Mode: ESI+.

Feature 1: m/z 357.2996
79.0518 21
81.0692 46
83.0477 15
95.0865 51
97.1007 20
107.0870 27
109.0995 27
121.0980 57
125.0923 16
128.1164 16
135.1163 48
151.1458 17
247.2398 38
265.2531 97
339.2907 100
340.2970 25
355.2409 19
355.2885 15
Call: Ion formula C21H41O4+; adduct and structure open. Retention 5.8 min.

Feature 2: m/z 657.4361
107.0484 13 C7H7O+
147.0794 27 C10H11O+
161.0806 19 C7H13O4+
163.1099 100 C11H15O+
164.1142 13
203.1408 13 C14H19O+
219.1741 54
267.1202 77 C14H19O5+
323.1840 77 C18H27O5+
324.1855 18
415.1721 16 C23H27O7+
433.1869 56
434.1846 12
471.2343 17 C27H35O7+
489.2472 23 C27H37O8+
527.2979 28 C31H43O7+
528.3001 13
545.3121 20
Call: [M+H]+ of C39H60O8; a weak lead is CC(C)(C)c1cc(CCC(=O)OCC(CO)(CO)COC(=O)CCc2cc(C(C)(C)C)c(O)c(C(C)(C)C)c2)cc(C(C)(C)C)c1O or something close to it. (p = 0.51). Retention 6.0 min.
Candidates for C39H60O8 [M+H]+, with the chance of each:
  0.34 CC(C)(C)c1cc(CCC(=O)OCC(CO)(CO)COC(=O)CCc2cc(C(C)(C)C)c(O)c(C(C)(C)C)c2)cc(C(C)(C)C)c1O
  0.04 CC(C)(C)c1cc(CCC(=O)OCC(C)(COC(=O)CCc2cc(C(C)(C)C)c(O)c(C(C)(C)C)c2)C(O)O)cc(C(C)(C)C)c1O
  0.62 something else

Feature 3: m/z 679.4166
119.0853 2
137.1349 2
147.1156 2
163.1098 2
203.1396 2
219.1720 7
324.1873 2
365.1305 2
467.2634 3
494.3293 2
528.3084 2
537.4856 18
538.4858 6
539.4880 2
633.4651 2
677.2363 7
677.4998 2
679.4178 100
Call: Small ions: 147.1156 C11H15+, 119.0853 C9H11+. Retention 6.0 min.

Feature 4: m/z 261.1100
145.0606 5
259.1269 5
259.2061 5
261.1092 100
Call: Ion formula probably C13H18NaO4+. This scan alone may not settle the call. Retention 6.1 min.

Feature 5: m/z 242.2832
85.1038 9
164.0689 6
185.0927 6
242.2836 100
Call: Ion formula C16H36N+; adduct and structure open. Retention 5.5 min.

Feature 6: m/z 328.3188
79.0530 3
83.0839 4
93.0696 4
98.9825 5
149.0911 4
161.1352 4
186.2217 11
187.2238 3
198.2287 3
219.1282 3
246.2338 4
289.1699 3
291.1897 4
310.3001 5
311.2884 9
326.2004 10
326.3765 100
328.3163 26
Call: Ion formula probably C20H42NO2+. This scan alone may not settle the call. Much of the strong signal is not assigned to this ion. Retention 6.1 min.

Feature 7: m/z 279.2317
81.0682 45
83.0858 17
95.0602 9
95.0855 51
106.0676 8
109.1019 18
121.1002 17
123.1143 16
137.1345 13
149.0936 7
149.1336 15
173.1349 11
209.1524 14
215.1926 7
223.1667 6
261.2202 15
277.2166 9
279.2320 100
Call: Mass differences fit H2O to 261.2202, C4H8 to 223.1667. Small ions: 121.1002 C9H13+, 95.0855 C7H11+, 83.0858 C6H11+. Retention 5.7 min.

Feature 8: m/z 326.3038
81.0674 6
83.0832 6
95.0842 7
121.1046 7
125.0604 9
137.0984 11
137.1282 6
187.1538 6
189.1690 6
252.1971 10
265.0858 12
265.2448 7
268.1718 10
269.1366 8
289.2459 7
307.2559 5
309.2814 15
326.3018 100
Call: Ion formula C20H40NO2+; adduct and structure open. Retention 5.5 min.

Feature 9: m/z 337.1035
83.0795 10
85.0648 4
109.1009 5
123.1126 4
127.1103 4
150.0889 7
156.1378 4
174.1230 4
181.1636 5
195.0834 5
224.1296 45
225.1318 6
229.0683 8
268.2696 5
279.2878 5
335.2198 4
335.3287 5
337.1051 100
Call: Small ions: 109.1009 C8H13+, 85.0648 C5H9O+. Retention 5.9 min.

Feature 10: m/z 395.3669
81.0693 16 C6H9+
85.1006 5 C6H13+
93.0702 5
95.0839 6 C7H11+
105.0701 4
111.1159 5 C8H15+
131.0846 7 C10H11+
133.1005 16 C10H13+
145.1007 20 C11H13+
147.1155 9 C11H15+
159.1161 19 C12H15+
161.1320 4 C12H17+
173.1316 7 C13H17+
213.1605 5
241.1952 5
255.2116 4
275.2718 4 C20H35+
395.3669 100 C29H47+ precursor
Call: Ion formula probably C29H47+. (p = 0.88). Retention 5.5 min.
Candidates, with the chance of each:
  0.19 Ikshusterol, CCC(CCC(C)C1CCC2C3C(O)C=C4CC(O)CCC4(C)C3CCC12C)C(C)C as [M+H-2H2O]+
  0.04 Stigmast-4-ene-3,6-diol, CCC(CCC(C)C1CCC2C3CC(O)C4=CC(O)CCC4(C)C3CCC12C)C(C)C as [M+H-2H2O]+
  0.04 CCC(CCC(C)C1CCC2C3C=CC4=CC=CCC4(C)C3CCC12C)C(C)C as [M+H]+
  0.73 something else

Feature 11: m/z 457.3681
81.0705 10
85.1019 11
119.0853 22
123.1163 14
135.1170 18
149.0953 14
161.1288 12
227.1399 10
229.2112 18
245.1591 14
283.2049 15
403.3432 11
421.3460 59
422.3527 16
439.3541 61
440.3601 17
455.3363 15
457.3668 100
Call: Mass differences fit H2O to 439.3541, 2 H2O to 421.3460. Small ions: 149.0953 C10H13O+, 123.1163 C9H15+, 119.0853 C9H11+. Retention 5.8 min.

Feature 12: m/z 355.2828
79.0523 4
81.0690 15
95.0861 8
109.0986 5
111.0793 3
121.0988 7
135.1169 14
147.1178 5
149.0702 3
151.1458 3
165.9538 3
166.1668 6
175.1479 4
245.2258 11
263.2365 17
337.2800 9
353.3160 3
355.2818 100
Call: Ion formula C21H39O4+; adduct and structure open. This scan alone may not settle the call. Retention 5.4 min.

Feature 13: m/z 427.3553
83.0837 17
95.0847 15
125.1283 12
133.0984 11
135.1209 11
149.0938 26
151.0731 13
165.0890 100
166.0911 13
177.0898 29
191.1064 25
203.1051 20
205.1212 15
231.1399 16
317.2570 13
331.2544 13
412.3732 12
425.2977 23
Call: Small ions: 95.0847 C7H11+. Tentative formulas, best first: C29H47O2+ (score 0.36, explains 38%). Retention 6.0 min.

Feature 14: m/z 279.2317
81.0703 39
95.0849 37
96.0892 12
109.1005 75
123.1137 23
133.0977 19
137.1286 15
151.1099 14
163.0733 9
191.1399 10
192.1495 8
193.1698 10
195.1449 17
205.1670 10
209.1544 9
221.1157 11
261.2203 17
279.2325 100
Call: Mass differences fit H2O to 261.2203. Small ions: 109.1005 C8H13+, 95.0849 C7H11+. Retention 5.7 min.

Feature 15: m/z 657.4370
107.0487 18 C7H7O+
147.0800 13 C10H11O+
149.0583 21 C9H9O2+
163.1112 92 C11H15O+
164.1140 11
219.1743 43
267.1220 74 C14H19O5+
268.1242 12
323.1847 100 C18H27O5+
324.1871 20
415.1778 19
433.1872 45
471.2369 24 C27H35O7+
489.2464 47 C27H37O8+
490.2507 10
527.3007 38
528.3035 12
545.3104 12
Call: Tentatively CC(C)(C)c1cc(CCC(=O)OCC(CO)(CO)COC(=O)CCc2cc(C(C)(C)C)c(O)c(C(C)(C)C)c2)cc(C(C)(C)C)c1O (C39H60O8, [M+H]+). (p = 0.63). Retention 6.0 min.
Candidates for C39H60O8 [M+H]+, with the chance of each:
  0.63 CC(C)(C)c1cc(CCC(=O)OCC(CO)(CO)COC(=O)CCc2cc(C(C)(C)C)c(O)c(C(C)(C)C)c2)cc(C(C)(C)C)c1O
  0.07 CC(C)(C)c1cc(CCC(=O)OCC(C)(COC(=O)CCc2cc(C(C)(C)C)c(O)c(C(C)(C)C)c2)C(O)O)cc(C(C)(C)C)c1O
  0.30 something else

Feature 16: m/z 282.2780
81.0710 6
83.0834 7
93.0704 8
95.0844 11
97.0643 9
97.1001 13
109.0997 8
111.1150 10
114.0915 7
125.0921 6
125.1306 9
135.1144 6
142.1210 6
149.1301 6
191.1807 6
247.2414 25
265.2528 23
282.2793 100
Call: Small ions: 125.1306 C9H17+, 114.0915 C6H12NO+, 111.1150 C8H15+, 109.0997 C8H13+, 97.1001 C7H13+, 97.0643 C6H9O+, 95.0844 C7H11+. Retention 5.9 min.

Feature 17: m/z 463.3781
83.0846 9 C6H11+
95.0828 6
97.0999 9 C7H13+
137.0943 9 C9H13O+
149.0957 13 C10H13O+
159.0757 6
163.1132 10
165.0907 89 C10H13O2+
166.0936 8
177.0908 7
189.0896 6 C12H13O2+
191.1048 12 C12H15O2+
203.1026 10
205.1212 23 C13H17O2+
289.2136 9 C19H29O2+
345.2789 8
427.3551 100 C29H47O2+
428.3568 27
Call: [M+H]+ of C29H50O4; a weak lead is Cc1c(C)c2c(c(C)c1O)CCC(C)(CCCC(C)CCCC(C)(O)CCCC(C)(C)O)O2 or something close to it. (p = 0.51). Retention 6.0 min.
Candidates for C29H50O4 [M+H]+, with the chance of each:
  0.37 Cc1c(C)c2c(c(C)c1O)CCC(C)(CCCC(C)CCCC(C)(O)CCCC(C)(C)O)O2
  0.10 CC1=C(C)C(=O)C(CCC(C)(O)CCCC(C)CCCC(C)CCCC(C)(C)O)=C(C)C1=O
  0.09 Cc1c(C)c2c(c(C)c1O)CCC(C)(CCCC(C)CC(O)CC(C)CCCC(C)(C)O)O2
  0.04 Cc1c(C)c2c(c(C)c1O)CC(O)C(C)(CCCC(C)CCCC(C)CCCC(C)CO)O2 (in silico)
  0.40 something else

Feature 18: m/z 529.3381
120.0874 10
123.0423 11 C7H7O2+
149.0569 13
177.0541 57 C10H9O3+
179.0692 22 C10H11O3+
205.0498 11
223.0603 33
224.0593 10
233.0466 10
251.0546 100 C12H11O6+
252.0612 14 C12H12O6+•
269.0648 47 C12H13O7+
297.1371 18
307.1122 19
325.1271 71
326.1306 10
381.1892 18
526.3729 24
Call: Ion formula probably C28H49O9+. (p = 0.68). Retention 6.1 min.

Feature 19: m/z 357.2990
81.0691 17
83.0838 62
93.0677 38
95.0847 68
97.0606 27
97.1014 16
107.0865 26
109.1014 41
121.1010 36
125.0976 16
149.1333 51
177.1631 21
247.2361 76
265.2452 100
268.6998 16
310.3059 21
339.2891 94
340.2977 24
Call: Ion formula C21H41O4+; adduct and structure open. This scan alone may not settle the call. Retention 5.8 min.

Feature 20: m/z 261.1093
83.0842 8 C6H11+
117.0331 8 C8H5O+
121.0994 11 C9H13+
153.0656 7
164.1165 5
183.0956 11
244.1467 8
261.1095 100 C13H18NaO4+ precursor
Call: Ion formula probably C13H18NaO4+. (p = 0.74). Retention 6.1 min.
Candidates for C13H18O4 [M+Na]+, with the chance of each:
  0.27 Ethyl 3-(3,4-dimethoxyphenyl)propionate, CCOC(=O)CCc1ccc(OC)c(OC)c1
  0.73 something else

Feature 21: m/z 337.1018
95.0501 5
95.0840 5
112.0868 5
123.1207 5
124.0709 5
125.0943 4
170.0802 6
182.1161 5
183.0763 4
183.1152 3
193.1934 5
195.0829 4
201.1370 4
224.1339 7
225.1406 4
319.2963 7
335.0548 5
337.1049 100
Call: Small ions: 170.0802 C8H12NO3+, 95.0840 C7H11+. Retention 6.0 min.

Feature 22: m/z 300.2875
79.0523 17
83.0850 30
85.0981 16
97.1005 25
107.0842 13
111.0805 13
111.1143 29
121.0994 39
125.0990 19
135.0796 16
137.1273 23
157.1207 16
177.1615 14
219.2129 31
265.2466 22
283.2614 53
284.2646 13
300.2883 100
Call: Ion formula C18H38NO2+; adduct and structure open. Retention 5.9 min.

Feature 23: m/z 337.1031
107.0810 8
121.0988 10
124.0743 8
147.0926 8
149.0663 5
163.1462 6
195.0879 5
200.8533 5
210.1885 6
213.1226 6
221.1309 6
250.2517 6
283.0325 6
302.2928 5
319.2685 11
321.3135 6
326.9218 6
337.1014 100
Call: Unassigned. Retention 5.8 min.

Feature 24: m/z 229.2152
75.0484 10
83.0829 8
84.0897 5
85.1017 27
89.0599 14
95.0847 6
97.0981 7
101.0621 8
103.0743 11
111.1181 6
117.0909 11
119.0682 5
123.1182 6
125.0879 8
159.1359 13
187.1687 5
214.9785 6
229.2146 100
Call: Likely formula C14H28O2 ([M+H]+, ion C14H29O2+). Retention 5.8 min.

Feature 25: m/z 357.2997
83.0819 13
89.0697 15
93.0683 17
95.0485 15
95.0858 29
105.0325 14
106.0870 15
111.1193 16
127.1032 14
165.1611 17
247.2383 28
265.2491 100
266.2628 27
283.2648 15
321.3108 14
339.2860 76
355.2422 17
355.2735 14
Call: Ion formula C21H41O4+; adduct and structure open. Retention 5.9 min.

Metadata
Source: Homo sapiens
Acquired on: maXis
Material: feces (swab extract)
Extract: 90% ethanol
Data set: AMG 500 09202016
